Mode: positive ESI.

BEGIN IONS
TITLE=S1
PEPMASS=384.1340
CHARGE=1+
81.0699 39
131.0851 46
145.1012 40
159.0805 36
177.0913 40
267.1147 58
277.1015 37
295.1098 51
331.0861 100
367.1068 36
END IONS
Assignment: Mass differences fit NH3 to 367.1068. Fragments with one fitting formula: 131.0851 C10H11+, 81.0699 C6H9+. RT 8.6 min.

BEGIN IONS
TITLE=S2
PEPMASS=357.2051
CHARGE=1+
81.0701 5 C6H9+
95.0854 5 C7H11+
109.1012 10 C8H13+
133.1012 9
147.1169 8 C11H15+
311.2008 5 C21H27O2+ (CH2O2 lost)
313.2138 10
339.1949 14 C22H27O3+ (H2O lost)
339.2317 8
357.2044 100 precursor
END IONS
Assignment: Best ion formula, uncertain: C22H29O4+. Another ion of the same compound would help confirm this. RT 8.8 min.

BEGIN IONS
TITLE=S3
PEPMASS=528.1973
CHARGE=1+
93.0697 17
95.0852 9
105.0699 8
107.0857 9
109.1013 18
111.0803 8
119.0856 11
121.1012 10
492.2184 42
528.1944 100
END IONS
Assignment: Fragments with one fitting formula: 119.0856 C9H11+, 111.0803 C7H11O+, 109.1013 C8H13+, 107.0857 C8H11+, 105.0699 C8H9+, 95.0852 C7H11+, 93.0697 C7H9+. RT 6.8 min.

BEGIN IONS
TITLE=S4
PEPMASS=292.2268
199.1481 60 C15H19+ (C3H11NO2 lost)
257.1898 100 C18H25O+ (H2O + NH3 lost)
274.1866 8
275.1639 5
292.2269 12 precursor
END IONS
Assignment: Ion C18H30NO2+, likely [M+NH4]+ of C18H26O2; structure open. RT 8.6 min.

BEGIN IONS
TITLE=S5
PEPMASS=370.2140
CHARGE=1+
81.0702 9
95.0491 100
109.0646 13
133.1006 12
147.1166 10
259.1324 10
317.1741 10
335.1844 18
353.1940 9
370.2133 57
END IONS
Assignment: Fragments with one fitting formula: 147.1166 C11H15+, 109.0646 C7H9O+, 95.0491 C6H7O+, 81.0702 C6H9+. Formula candidates: C21H28N3O3+ 0.10. RT 8.1 min.

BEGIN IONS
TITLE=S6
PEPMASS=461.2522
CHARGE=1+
81.0700 9 C6H9+
93.0701 10 C7H9+
95.0856 11 C7H11+
107.0857 11 C8H11+
119.0855 10 C9H11+
133.1012 10
145.1015 9
147.1172 8 C11H15+
391.1727 17
461.2522 100 precursor
END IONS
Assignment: Composition C26H37O7+; not identified further. RT 7.7 min.

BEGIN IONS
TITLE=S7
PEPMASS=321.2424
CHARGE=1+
81.0700 25 C6H9+
95.0855 29 C7H11+
107.0855 25 C8H11+
121.1010 23
161.0959 28 C11H13O+
221.1534 28 C14H21O2+
247.1692 100 C16H23O2+ (C4H10O lost)
257.1533 22
303.1584 37
303.2314 37 C20H31O2+ (H2O lost)
END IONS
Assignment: Ion C20H33O3+, likely [M+H]+ of C20H32O3; structure open. RT 7.2 min.

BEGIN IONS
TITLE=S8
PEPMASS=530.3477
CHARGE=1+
82.0654 12 C5H8N+
107.0857 4 C8H11+
119.0855 4 C9H11+
140.1072 8 C8H14NO+
159.1173 3
414.1996 4
476.3200 4
494.3300 4
512.3397 19
530.3502 100 precursor
END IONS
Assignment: Best ion formula, uncertain: C31H48NO6+. RT 8.8 min.

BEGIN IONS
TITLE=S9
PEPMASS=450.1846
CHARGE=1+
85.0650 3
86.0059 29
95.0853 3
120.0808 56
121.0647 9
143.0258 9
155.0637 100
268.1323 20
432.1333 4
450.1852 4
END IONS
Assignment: Fragments with one fitting formula: 121.0647 C8H9O+, 120.0808 C8H10N+. Formula candidates: C25H28N3O3S+ 0.45. RT 8.7 min.

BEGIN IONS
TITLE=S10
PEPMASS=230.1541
95.0854 3 C7H11+
96.0889 2
98.0600 2 C5H8NO+
117.0696 2 C9H9+
138.0912 23 C8H12NO+ (C7H8 lost)
174.0550 10
177.1546 1
184.1118 13 C13H14N+ (C2H6O lost)
212.1058 5
230.1540 100 precursor
END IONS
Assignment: Ion C15H20NO+, likely [M+H]+ of C15H19NO; structure open. RT 8.3 min.

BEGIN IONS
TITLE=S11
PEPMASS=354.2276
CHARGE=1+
121.1012 32
177.1638 80 C13H21+
273.1484 38 C17H21O3+ (C2H11NO2 lost)
273.1844 61 C18H25O2+ (CH7NO3 lost)
291.1584 54 C17H23O4+ (C2H9NO lost)
301.1425 32
301.1793 69 C19H25O3+ (2 H2O + NH3 lost)
319.1535 100
319.1902 58 C19H27O4+ (H2O + NH3 lost)
337.1639 99
END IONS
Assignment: Ion C19H32NO5+, likely [M+NH4]+ of C19H28O5; structure open. RT 6.7 min.

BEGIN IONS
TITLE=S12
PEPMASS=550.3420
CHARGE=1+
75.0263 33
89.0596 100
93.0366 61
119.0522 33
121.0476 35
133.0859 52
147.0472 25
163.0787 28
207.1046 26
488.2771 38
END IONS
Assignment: Fragments with one fitting formula: 89.0596 C4H9O2+. Formula candidates: C27H52NO8S+ 0.09. RT 7.7 min.

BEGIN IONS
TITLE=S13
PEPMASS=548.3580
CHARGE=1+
84.0809 10 C5H10N+
107.0856 5 C8H11+
114.0914 67 C6H12NO+
119.0854 9 C9H11+
121.1013 5
154.1227 18 C9H16NO+
252.1958 5 C15H26NO2+
512.3347 8
530.3501 34
548.3608 100 precursor
END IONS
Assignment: Ion C31H50NO7+, likely [M+H]+ of C31H49NO7; structure open. RT 8.0 min.

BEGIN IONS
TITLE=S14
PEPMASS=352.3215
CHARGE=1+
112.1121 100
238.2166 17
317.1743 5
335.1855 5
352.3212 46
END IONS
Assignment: Formula candidates: C22H42NO2+ 0.63. If right, neutral C22H41NO2, [M+H]+. If C22H42NO2+: peaks explained: 238.2166 C15H28NO+, 112.1121 C7H14N+. RT 7.4 min.

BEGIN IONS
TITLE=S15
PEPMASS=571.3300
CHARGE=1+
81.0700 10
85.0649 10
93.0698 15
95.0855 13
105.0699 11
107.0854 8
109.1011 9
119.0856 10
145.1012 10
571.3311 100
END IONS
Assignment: Formula candidates: C30H51O8S+ 0.79. If C30H51O8S+: fragments: 119.0856 C9H11+, 109.1011 C8H13+, 107.0854 C8H11+, 105.0699 C8H9+, 95.0855 C7H11+, 93.0698 C7H9+, 85.0649 C5H9O+, 81.0700 C6H9+. RT 7.6 min.

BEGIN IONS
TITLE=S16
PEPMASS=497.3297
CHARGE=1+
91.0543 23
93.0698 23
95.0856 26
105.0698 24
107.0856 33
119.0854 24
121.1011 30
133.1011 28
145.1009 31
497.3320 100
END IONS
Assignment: Formula candidates: C28H49O5S+ 0.54. If C28H49O5S+: fragment formulas: 119.0854 C9H11+, 107.0856 C8H11+, 105.0698 C8H9+, 95.0856 C7H11+, 93.0698 C7H9+, 91.0543 C7H7+. RT 6.8 min.

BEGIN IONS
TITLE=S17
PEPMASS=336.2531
81.0700 13 C6H9+
95.0856 14 C7H11+
109.0649 11 C7H9O+
149.1322 10 C11H17+
294.2426 15 C18H32NO2+ (C2H2O lost)
300.2029 16
306.2140 10
318.2142 26
318.2447 12
336.2542 100 precursor
END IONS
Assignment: Composition C20H34NO3+; not identified further. RT 8.0 min.

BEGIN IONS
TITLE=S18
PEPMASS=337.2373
95.0855 66 C7H11+
105.0698 50 C8H9+
107.0857 70 C8H11+
109.1011 50 C8H13+
121.1009 53
145.1008 52
159.1172 56
273.1841 54 C18H25O2+ (C2H8O2 lost)
301.1791 76
319.1899 100
END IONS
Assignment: Ion C20H33O4+, likely [M+H]+ of C20H32O4; structure open. RT 7.6 min.

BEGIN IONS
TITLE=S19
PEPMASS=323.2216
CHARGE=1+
93.0699 51 C7H9+
121.1012 60
133.1010 68
157.1010 57 C12H13+
159.1169 63
173.1330 64 C13H17+
287.1641 67
287.2002 68 C19H27O2+ (2 H2O lost)
300.1477 100
305.1744 82
END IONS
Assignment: Best ion formula, uncertain: C19H31O4+. RT 7.4 min.

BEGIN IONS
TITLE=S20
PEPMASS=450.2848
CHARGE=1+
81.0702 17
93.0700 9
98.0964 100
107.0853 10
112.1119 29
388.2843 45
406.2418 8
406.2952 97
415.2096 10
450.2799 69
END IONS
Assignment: Mass differences fit CO2 to 406.2952. Formula candidates: C25H40NO6+ 0.79. If C25H40NO6+: assigned ions: 406.2952 C24H40NO4+, 388.2843 C24H38NO3+, 112.1119 C7H14N+, 107.0853 C8H11+, 98.0964 C6H12N+, 93.0700 C7H9+, 81.0702 C6H9+. RT 8.5 min.

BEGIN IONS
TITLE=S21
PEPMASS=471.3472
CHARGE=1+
95.0853 30 C7H11+
97.1012 67 C7H13+
107.0854 50 C8H11+
109.1010 29 C8H13+
119.0857 26 C9H11+
339.2335 24
357.2426 75 C23H33O3+
383.2583 99 C25H35O3+ (C5H12O lost)
435.3274 34 C30H43O2+ (2 H2O lost)
453.3389 100
END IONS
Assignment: Ion C30H47O4+, likely [M+H]+ of C30H46O4; structure open. RT 8.5 min.

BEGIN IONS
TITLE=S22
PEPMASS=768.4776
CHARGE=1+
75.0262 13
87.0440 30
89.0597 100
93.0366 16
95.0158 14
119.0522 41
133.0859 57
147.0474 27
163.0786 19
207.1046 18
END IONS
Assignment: Fragments with one fitting formula: 89.0597 C4H9O2+, 87.0440 C4H7O2+. RT 6.6 min.

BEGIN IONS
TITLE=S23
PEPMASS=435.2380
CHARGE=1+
95.0492 42 C6H7O+
95.0855 39 C7H11+
105.0698 33 C8H9+
109.1011 36 C8H13+
119.0856 46 C9H11+
121.1011 33
133.1010 32
147.1167 39 C11H15+
189.1637 100 C14H21+
249.1849 42 C16H25O2+
END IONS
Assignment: Best ion formula, uncertain: C24H35O7+. RT 8.6 min.

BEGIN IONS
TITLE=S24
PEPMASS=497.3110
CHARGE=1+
81.0700 15 C6H9+
93.0700 15 C7H9+
95.0492 18 C6H7O+
107.0855 18 C8H11+
109.0650 13 C7H9O+
109.1012 100 C8H13+
151.1119 9 C10H15O+
155.0703 13 C8H11O3+
159.1171 11
193.1583 13 C13H21O+
END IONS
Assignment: Ion C27H45O8+, likely [M+H]+ of C27H44O8; structure open. RT 8.1 min.

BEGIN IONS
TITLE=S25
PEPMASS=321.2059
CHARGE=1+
129.0546 36 C6H9O3+
141.0546 28 C7H9O3+
149.0962 21 C10H13O+
175.1117 39 C12H15O+
243.1015 35
261.1486 19 C16H21O3+ (C3H8O lost)
267.1376 35
275.1643 35 C17H23O3+ (C2H6O lost)
285.1483 86
303.1588 100
END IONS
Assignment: Best ion formula, uncertain: C19H29O4+. RT 8.3 min.

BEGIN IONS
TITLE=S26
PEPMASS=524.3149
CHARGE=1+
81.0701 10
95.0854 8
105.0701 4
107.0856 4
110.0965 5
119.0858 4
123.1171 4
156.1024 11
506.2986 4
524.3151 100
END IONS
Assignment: Fragments with one fitting formula: 156.1024 C8H14NO2+, 123.1171 C9H15+, 119.0858 C9H11+, 110.0965 C7H12N+, 107.0856 C8H11+, 105.0701 C8H9+, 95.0854 C7H11+, 81.0701 C6H9+. RT 8.4 min.

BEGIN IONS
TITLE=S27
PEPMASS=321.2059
119.0857 55 C9H11+
133.1010 52
159.1170 53
257.1534 79 C17H21O2+ (C2H8O2 lost)
275.1641 61 C17H23O3+ (C2H6O lost)
285.1484 52
285.1840 64 C19H25O2+ (2 H2O lost)
303.1584 100
303.1949 72 C19H27O3+ (H2O lost)
321.2055 82 precursor
END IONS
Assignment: Composition C19H29O4+; not identified further. RT 7.0 min.

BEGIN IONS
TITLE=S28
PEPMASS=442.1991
79.0543 21 C6H7+
93.0699 23 C7H9+
95.0491 98 C6H7O+
96.0807 32 C6H10N+
97.0648 100 C6H9O+
121.0285 25 C7H5O2+
121.1012 44
141.0096 18 C7H6ClO+
169.0051 43 C8H6ClO2+
183.1163 18 C14H15+
END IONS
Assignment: Best ion formula, uncertain: C22H33ClNO6+. RT 7.0 min.

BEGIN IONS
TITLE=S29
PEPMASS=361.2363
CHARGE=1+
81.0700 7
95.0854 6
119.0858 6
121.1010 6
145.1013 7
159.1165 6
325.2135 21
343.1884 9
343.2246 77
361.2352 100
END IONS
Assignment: Best ion formula, uncertain: C22H33O4+. RT 8.7 min.

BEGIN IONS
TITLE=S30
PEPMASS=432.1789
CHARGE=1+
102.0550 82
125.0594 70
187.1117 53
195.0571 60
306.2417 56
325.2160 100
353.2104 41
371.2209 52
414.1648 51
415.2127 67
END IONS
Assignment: Fragments with one fitting formula: 125.0594 C7H9O2+, 102.0550 C4H8NO2+. RT 7.5 min.

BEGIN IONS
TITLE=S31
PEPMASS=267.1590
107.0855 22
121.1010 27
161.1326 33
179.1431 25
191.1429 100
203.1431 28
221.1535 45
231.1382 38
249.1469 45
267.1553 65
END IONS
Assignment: Mass differences fit 2 H2O to 231.1382, CH2O2 to 221.1535, CH2O2 + H2O to 203.1431. Fragments with one fitting formula: 161.1326 C12H17+, 107.0855 C8H11+. RT 7.1 min.

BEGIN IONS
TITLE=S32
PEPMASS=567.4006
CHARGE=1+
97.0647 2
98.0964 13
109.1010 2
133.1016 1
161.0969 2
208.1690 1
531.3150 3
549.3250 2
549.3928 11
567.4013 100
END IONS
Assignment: Fragments with one fitting formula: 109.1010 C8H13+, 98.0964 C6H12N+, 97.0647 C6H9O+. RT 6.9 min.

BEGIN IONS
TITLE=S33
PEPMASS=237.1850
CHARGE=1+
95.0856 12 C7H11+
109.1011 12 C8H13+
111.1168 75 C8H15+
133.1012 12
153.0911 12 C9H13O2+ (C6H12 lost)
173.1326 16 C13H17+ (C2H8O2 lost)
191.1431 14 C13H19O+ (C2H6O lost)
219.1383 30
219.1735 13 C15H23O+ (H2O lost)
237.1850 100 precursor
END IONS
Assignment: Ion C15H25O2+, likely [M+H]+ of C15H24O2; structure open. RT 7.7 min.

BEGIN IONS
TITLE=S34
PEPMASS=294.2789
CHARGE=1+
84.0809 16 C5H10N+
95.0855 2 C7H11+
107.0855 2 C8H11+
231.1381 3
259.1319 5
276.1139 2
276.1612 4
276.2682 38 C19H34N+ (H2O lost)
277.1430 9
294.2785 100 precursor
END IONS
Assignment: Ion C19H36NO+, likely [M+H]+ of C19H35NO; structure open. RT 6.7 min.

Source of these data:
Source given for the study: environmental samples
Instrument: Q Exactive
Preparation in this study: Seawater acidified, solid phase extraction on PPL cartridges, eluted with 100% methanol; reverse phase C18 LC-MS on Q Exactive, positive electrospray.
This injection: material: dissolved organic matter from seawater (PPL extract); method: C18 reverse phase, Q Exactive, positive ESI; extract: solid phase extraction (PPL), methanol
Project: Lab ETNP 2017 and 2018
Keywords: DOM, marine metabolomes
Accession: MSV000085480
